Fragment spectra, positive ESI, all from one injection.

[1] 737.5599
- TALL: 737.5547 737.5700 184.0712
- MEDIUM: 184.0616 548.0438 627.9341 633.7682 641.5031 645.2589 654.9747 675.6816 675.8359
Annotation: Best ion formula, uncertain: C42H78N2O6P+. Eluted at 436 s.

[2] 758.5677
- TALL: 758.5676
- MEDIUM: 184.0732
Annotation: Ion C42H81NO8P+, likely [M+H]+ of C42H80NO8P; structure open. Estimated probability 0.83. Eluted at 564 s.
Peaks:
- m/z 184.0732 C5H15NO4P+
- m/z 758.5676 precursor

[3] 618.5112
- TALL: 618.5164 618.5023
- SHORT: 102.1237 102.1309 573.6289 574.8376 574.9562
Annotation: Likely inorganic or metal-containing ion. Estimated probability 0.65. Eluted at 830 s.

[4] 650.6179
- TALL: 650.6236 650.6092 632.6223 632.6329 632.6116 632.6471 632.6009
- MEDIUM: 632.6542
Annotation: Likely inorganic or metal-containing ion. Estimated probability 0.65. Eluted at 879 s.

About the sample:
Source: Homo sapiens
Preparation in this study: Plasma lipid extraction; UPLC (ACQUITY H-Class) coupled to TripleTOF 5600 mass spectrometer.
This injection: material: plasma; clinical group: cervical intraepithelial neoplasia grade 2/3
Data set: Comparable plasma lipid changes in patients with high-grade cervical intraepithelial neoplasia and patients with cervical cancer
Tags: Cervical cancer, Lipid metabolism
